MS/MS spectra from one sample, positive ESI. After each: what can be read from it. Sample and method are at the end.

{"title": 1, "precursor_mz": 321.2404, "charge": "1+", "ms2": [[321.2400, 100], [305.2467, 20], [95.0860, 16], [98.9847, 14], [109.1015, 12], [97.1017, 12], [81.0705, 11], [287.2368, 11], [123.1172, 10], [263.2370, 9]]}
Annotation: Likely formula C18H34O3 ([M+Na]+, ion C18H34NaO3+). Retention time: 5.6 min.

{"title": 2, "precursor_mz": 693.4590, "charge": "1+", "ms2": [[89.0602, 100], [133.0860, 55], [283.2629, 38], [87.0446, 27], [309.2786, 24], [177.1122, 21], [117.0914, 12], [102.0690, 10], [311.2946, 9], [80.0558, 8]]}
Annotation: Small ions: 133.0860 C6H13O3+, 117.0914 C6H13O2+, 89.0602 C4H9O2+, 87.0446 C4H7O2+. Often a marker: 133.0860 (polyethylene glycol unit), 89.0602 (polyethylene glycol unit); isomers are possible. Formula candidates: C39H65O10+, score 0.18. Retention time: 5.6 min.

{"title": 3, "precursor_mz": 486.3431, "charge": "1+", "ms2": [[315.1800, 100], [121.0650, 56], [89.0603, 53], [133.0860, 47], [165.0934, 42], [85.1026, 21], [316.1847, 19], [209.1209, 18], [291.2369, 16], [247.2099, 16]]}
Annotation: Small ions: 133.0860 C6H13O3+, 121.0650 C8H9O+, 89.0603 C4H9O2+. Often a marker: 133.0860 (polyethylene glycol unit), 89.0603 (polyethylene glycol unit); isomers are possible. Formula candidates: C26H48NO7+, score 0.46. Retention time: 5.6 min.

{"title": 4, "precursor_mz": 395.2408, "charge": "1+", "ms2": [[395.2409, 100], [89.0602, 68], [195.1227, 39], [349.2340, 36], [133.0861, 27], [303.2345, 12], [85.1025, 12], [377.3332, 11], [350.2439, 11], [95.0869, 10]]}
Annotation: Small ions: 133.0861 C6H13O3+, 89.0602 C4H9O2+. Often a marker: 133.0861 (polyethylene glycol unit), 89.0602 (polyethylene glycol unit); isomers are possible. Retention time: 5.7 min.

{"title": 5, "precursor_mz": 526.4312, "charge": "1+", "ms2": [[89.0602, 100], [133.0877, 55], [85.1026, 16], [177.1149, 15], [327.2073, 14], [509.4071, 5, "C27H57O8+ (loss of NH3)"], [271.2653, 5], [154.1241, 4], [510.4150, 4]]}
Annotation: Best ion formula, uncertain: C27H60NO8+. This ion alone may not settle the call. Retention time: 5.7 min.

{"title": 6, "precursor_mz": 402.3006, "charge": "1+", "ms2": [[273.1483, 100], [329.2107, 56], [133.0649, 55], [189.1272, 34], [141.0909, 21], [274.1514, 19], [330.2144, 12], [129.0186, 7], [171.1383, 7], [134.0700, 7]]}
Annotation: Formula candidates: C25H40NO3+, score 0.84. The first would be C25H39NO3 as [M+H]+. Under C25H40NO3+: peaks explained: 329.2107 C21H29O3+, 273.1483 C17H21O3+, 189.1272 C13H17O+, 171.1383 C10H19O2+, 141.0909 C8H13O2+, 133.0649 C9H9O+. Retention time: 5.7 min.

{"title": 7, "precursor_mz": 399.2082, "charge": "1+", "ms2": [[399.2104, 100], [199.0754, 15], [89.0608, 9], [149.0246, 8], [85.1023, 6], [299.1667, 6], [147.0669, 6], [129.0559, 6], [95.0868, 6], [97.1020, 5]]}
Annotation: Small ions: 147.0669 C7H7N4+, 97.1020 C7H13+. Retention time: 5.8 min.

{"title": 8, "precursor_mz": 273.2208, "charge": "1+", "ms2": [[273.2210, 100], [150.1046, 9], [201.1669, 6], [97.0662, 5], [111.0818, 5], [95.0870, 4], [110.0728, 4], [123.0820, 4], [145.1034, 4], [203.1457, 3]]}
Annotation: Ion formula C19H29O+; adduct and structure open. This scan alone may not settle the call. Retention time: 5.9 min.

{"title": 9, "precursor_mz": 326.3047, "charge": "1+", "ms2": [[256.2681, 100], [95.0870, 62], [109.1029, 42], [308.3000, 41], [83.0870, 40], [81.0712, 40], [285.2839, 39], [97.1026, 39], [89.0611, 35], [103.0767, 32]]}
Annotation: No confident match or formula. Retention time: 6.1 min.

{"title": 10, "precursor_mz": 476.3299, "charge": "1+", "ms2": [[347.1767, 100, "C20H28O3P+"], [291.1141, 46, "C16H20O3P+"], [403.2394, 43, "C24H36O3P+ (loss of C4H11N)"], [348.1802, 25], [235.0517, 24, "C12H12O3P+"], [459.3023, 17, "C28H44O3P+ (loss of NH3)"], [404.2432, 15], [292.1172, 10], [460.3060, 7]]}
Annotation: [M+NH4]+ of C28H43O3P; best candidate, uncertain: bis(2,4-ditert-butylphenyl) hydrogen phosphite, CC(C)(C)c1ccc(OP(O)Oc2ccc(C(C)(C)C)cc2C(C)(C)C)c(C(C)(C)C)c1. Likely class: Benzene and substituted derivatives. Retention time: 6.1 min.
Possible structures for C28H43O3P [M+NH4]+ (probability): bis(2,4-ditert-butylphenyl) hydrogen phosphite, CC(C)(C)c1ccc(OP(O)Oc2ccc(C(C)(C)C)cc2C(C)(C)C)c(C(C)(C)C)c1 0.59; other 0.41

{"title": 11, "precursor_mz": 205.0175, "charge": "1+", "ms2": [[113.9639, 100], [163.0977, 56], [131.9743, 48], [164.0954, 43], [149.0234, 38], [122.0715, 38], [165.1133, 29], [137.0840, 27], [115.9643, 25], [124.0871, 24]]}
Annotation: Unassigned. Retention time: 6.2 min.

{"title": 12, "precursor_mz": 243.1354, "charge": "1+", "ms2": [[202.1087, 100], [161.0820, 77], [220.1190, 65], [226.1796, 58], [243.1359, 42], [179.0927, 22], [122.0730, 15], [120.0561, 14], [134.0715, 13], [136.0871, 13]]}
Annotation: Ion formula C12H15N6+; adduct and structure open. This ion alone may not settle the call. Retention time: 6.7 min.

{"title": 13, "precursor_mz": 214.1087, "charge": "1+", "ms2": [[173.0821, 100, "C9H9N4+ (loss of C2H3N)"], [174.0923, 75], [214.1122, 42], [132.0557, 37, "C7H6N3+ (loss of C4H6N2)"], [134.0714, 27, "C7H8N3+ (loss of C4H4N2)"], [133.0652, 25], [175.0998, 21], [146.0713, 18, "C8H8N3+ (loss of C3H4N2)"], [122.0714, 16, "C6H8N3+ (loss of C5H4N2)"], [147.0682, 15]]}
Annotation: Best ion formula, uncertain: C11H12N5+. This spectrum alone may not be enough to confirm it. Retention time: 6.8 min.

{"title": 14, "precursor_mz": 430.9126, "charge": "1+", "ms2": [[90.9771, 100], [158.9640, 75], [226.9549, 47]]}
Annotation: Likely inorganic or metal-containing ion. Retention time: 7.3 min.

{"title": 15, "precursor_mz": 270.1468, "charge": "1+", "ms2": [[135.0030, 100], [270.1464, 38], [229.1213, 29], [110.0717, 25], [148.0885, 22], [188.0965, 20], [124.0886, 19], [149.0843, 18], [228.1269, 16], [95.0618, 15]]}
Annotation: Precursor loses C6H10O4 to 124.0886. Retention time: 7.4 min.

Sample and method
Organism listed for the study: Homo sapiens
MS platform: Q Exactive
Preparation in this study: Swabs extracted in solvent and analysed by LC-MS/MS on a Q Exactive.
Sample metadata: material: car surface swab
Data set: MS Group 3 through 3
Keywords: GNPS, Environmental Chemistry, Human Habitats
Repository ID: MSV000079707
